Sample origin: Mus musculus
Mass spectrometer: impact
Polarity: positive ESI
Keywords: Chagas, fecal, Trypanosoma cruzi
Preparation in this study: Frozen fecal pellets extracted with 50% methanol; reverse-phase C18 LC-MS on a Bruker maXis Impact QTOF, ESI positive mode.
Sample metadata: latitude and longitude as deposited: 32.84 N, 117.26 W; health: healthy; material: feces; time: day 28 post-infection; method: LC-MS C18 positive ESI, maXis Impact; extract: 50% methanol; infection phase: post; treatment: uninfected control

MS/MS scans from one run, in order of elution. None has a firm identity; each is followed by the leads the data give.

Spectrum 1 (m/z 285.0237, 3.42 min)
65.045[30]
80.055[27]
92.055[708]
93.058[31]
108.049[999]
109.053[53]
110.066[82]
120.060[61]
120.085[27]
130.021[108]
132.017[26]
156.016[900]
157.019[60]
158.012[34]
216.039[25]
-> [M+H]+ of C10H9ClN4O2S, probably Sulfachloropyridazine, Nc1ccc(S(=O)(=O)Nc2ccc(Cl)nn2)cc1. Some main peaks are unassigned, so the spectrum may be mixed.

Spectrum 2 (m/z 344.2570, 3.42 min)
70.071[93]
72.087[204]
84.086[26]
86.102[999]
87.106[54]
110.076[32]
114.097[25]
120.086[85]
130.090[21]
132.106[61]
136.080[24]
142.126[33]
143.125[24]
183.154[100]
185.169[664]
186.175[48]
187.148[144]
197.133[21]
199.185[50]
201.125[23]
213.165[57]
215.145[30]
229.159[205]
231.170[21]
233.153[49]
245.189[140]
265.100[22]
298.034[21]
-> Likely formula C17H33N3O4 ([M+H]+, ion C17H34N3O4+). Some main peaks are unassigned, so the spectrum may be mixed.

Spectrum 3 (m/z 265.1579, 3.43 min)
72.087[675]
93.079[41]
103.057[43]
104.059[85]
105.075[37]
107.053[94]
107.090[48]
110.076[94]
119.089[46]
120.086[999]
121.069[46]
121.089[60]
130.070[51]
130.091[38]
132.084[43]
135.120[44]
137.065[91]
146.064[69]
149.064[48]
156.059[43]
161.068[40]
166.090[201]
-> The ion is C14H21N2O3+. Some main peaks are unassigned, so the spectrum may be mixed.

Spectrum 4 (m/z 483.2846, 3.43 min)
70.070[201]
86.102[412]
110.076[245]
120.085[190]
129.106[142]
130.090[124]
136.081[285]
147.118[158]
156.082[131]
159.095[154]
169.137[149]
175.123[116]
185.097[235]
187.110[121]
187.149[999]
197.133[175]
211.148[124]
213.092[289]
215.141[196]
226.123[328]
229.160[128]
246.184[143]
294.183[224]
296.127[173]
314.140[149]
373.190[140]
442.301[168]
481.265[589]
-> Unassigned.

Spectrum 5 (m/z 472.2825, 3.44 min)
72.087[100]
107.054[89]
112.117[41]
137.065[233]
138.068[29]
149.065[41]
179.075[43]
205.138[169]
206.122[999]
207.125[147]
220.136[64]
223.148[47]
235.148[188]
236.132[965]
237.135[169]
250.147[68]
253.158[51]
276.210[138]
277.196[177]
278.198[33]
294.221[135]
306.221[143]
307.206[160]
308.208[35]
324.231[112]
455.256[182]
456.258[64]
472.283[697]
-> Ion formula probably C26H38N3O5+. Confidence 0.64.
Annotated peaks: 220.136 = C13H18NO2+; 223.148 = C17H19+; 235.148 = C18H19+; 250.147 = C14H20NO3+; 276.210 = C16H26N3O+; 277.196 = C21H25+; 324.231 = C17H30N3O3+; 455.256 = C26H35N2O5+ (NH3 lost); 472.283 = C26H38N3O5+ (precursor)
Ranked candidates for C26H37N3O5 [M+H]+: COc1cc(CCC(=O)NCCCN(CCCCN)C(=O)CCc2ccc(O)cc2)ccc1O (in silico) 0.07; COc1cc(CCC(=O)NCCCCNCCCNC(=O)CCc2ccc(O)cc2)ccc1O (in silico) 0.03; none of these 0.90

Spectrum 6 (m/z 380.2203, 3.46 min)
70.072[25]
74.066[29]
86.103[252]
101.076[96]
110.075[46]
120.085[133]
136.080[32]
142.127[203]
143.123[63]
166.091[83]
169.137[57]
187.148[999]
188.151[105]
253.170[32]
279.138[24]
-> Likely formula C19H29N3O5 ([M+H]+, ion C19H30N3O5+). Confidence 0.91.
Annotated peaks: 187.148 = C14H19+
Ranked candidates for C19H29N3O5 [M+H]+: Thr-Leu-Phe, CC(C)CC(NC(=O)C(N)C(C)O)C(=O)NC(Cc1ccccc1)C(=O)O 0.12; Thr-Ile-Phe, CCC(C)C(NC(=O)C(N)C(C)O)C(=O)NC(Cc1ccccc1)C(=O)O 0.11; none of these 0.77

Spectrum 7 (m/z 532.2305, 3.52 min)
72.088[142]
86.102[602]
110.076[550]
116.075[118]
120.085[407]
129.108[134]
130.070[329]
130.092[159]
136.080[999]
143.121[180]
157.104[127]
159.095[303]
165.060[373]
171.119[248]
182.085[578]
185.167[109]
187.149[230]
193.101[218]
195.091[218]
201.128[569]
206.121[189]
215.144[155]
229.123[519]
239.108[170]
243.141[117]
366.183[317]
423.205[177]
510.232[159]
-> No confident match or formula.

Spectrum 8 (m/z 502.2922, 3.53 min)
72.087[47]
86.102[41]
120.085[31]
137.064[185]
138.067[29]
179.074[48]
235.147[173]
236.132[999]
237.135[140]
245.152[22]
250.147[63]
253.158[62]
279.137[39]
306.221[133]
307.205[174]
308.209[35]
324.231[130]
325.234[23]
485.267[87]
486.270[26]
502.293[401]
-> Ion formula probably C27H40N3O6+. Confidence 0.60.
Annotated peaks: 235.147 = C13H19N2O2+; 253.158 = C13H21N2O3+; 485.267 = C27H37N2O6+ (NH3 lost); 502.293 = C27H40N3O6+ (precursor)
Ranked candidates for C27H39N3O6 [M+H]+: COc1cc(CCC(=O)NCCCN(CCCCN)C(=O)CCc2ccc(O)c(OC)c2)ccc1O (in silico) 0.09; COc1cc(CCC(=O)NCCCCNCCCNC(=O)CCc2ccc(O)c(OC)c2)ccc1O (in silico) 0.04; none of these 0.87

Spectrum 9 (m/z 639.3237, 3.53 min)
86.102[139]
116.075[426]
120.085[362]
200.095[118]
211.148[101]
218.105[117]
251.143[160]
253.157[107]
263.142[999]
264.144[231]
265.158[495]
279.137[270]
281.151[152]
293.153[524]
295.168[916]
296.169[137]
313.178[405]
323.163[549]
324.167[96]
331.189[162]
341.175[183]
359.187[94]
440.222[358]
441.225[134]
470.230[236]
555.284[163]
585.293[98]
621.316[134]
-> Ion formula probably C30H47N4O11+. Confidence 0.64.
Annotated peaks: 200.095 = C9H14NO4+; 211.148 = C16H19+; 218.105 = C9H16NO5+; 253.157 = C13H21N2O3+; 281.151 = C14H21N2O4+; 295.168 = C15H23N2O4+; 313.178 = C15H25N2O5+; 323.163 = C16H23N2O5+; 359.187 = C21H27O5+; 585.293 = C30H41N4O8+ (3 H2O lost); 621.316 = C30H45N4O10+ (H2O lost)
Ranked candidates for C30H46N4O11 [M+H]+: CC(C)CC(NC(=O)C(NCC(=O)C(O)C(O)C(O)CO)C(C)O)C(=O)NC(Cc1ccccc1)C(=O)N1CCCC1C(=O)O (in silico) 0.14; none of these 0.86

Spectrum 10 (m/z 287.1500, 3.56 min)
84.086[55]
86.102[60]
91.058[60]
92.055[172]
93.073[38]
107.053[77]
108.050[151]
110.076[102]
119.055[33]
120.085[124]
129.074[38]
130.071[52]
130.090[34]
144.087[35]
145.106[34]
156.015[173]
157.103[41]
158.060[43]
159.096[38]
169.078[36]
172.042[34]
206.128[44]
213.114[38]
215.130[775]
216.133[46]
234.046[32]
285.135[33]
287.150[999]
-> Likely formula C12H24O6 ([M+Na]+, ion C12H24NaO6+). Class: Carboxylic acids and derivatives. A better scan would help confirm this. Confidence 0.84.
Annotated peaks: 157.103 = C12H13+; 213.114 = C11H17O4+ (CH7NaO2 lost); 215.130 = C11H19O4+ (CH5NaO2 lost); 287.150 = C12H24NaO6+ (precursor)
Ranked candidates for C12H24O6 [M+Na]+: 3-[2-[2-(2-propoxyethoxy)ethoxy]ethoxy]propanoic acid, CCCOCCOCCOCCOCCC(=O)O 0.39; none of these 0.61

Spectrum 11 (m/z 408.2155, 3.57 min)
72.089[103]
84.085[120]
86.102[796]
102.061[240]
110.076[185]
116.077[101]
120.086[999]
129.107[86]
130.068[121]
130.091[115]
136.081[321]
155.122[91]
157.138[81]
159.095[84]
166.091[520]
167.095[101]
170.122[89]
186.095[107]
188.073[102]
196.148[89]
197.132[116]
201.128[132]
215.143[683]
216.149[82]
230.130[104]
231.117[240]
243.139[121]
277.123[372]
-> The ion is C20H30N3O6+. A better scan would help confirm this.

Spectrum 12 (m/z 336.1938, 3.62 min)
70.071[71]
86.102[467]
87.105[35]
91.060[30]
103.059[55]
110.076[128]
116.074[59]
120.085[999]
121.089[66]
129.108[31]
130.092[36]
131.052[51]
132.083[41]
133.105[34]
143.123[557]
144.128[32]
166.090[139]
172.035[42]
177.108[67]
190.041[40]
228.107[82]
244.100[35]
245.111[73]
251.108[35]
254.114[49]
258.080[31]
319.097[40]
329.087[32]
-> The ion is C17H26N3O4+. Some main peaks are unassigned, so the spectrum may be mixed.

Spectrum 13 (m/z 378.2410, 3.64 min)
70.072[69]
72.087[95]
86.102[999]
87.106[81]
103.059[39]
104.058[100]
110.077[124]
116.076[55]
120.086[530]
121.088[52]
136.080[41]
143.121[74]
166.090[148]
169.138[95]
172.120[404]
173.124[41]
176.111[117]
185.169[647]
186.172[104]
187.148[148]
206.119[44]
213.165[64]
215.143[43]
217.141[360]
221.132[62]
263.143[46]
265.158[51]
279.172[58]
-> Ion formula probably C20H32N3O4+. Some main peaks are unassigned, so the spectrum may be mixed.

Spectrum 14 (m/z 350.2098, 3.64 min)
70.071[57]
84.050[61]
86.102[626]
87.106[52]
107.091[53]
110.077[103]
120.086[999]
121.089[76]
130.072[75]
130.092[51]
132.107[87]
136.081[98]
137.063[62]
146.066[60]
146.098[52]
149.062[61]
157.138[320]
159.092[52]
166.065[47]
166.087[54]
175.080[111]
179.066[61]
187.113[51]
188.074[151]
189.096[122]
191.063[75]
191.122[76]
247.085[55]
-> The ion is C18H28N3O4+. Some main peaks are unassigned, so the spectrum may be mixed.

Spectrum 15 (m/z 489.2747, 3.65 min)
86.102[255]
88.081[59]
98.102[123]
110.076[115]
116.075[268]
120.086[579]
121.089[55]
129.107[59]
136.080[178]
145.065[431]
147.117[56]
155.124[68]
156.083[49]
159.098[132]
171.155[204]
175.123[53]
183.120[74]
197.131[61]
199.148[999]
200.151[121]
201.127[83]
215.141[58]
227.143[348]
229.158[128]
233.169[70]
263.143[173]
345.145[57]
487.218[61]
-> Ion formula probably C25H37N4O6+. Confidence 0.64.
Annotated peaks: 145.065 = C10H9O+; 147.117 = C11H15+; 175.123 = C11H15N2+; 183.120 = C14H15+; 197.131 = C10H17N2O2+; 199.148 = C15H19+; 215.141 = C10H19N2O3+; 345.145 = C18H21N2O5+

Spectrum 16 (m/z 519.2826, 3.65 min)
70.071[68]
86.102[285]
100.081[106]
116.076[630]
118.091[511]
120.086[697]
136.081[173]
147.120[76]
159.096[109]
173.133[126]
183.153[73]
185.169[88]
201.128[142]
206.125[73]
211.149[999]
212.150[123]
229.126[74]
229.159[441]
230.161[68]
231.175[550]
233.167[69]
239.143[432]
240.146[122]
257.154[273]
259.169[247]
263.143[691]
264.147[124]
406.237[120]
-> Likely formula C26H38N4O7 ([M+H]+, ion C26H39N4O7+). Confidence 0.88.
Annotated peaks: 173.133 = C13H17+; 201.128 = C14H17O+; 211.149 = C16H19+; 231.175 = C16H23O+; 233.167 = C14H21N2O+; 406.237 = C21H32N3O5+

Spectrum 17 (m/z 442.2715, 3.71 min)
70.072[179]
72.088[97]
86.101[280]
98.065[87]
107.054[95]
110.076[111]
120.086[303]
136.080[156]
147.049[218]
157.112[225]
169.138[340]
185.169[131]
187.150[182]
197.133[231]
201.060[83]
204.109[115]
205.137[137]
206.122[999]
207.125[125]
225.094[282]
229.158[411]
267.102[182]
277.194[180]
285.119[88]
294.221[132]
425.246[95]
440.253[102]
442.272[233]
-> Ion formula probably C25H36N3O4+. A better scan would help confirm this.

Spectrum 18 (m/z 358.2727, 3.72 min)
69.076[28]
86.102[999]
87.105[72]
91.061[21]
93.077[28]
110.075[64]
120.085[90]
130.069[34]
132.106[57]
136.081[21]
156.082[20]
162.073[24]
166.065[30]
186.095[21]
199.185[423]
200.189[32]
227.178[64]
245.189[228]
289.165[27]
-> Ion formula probably C18H36N3O4+. Some main peaks are unassigned, so the spectrum may be mixed.

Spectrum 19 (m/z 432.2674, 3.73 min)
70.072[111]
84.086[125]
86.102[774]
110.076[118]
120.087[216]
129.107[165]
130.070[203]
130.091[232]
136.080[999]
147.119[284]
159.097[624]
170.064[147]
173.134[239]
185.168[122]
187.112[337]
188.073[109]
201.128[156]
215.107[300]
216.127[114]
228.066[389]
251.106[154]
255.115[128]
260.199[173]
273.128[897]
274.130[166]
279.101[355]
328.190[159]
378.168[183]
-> No confident match or formula.
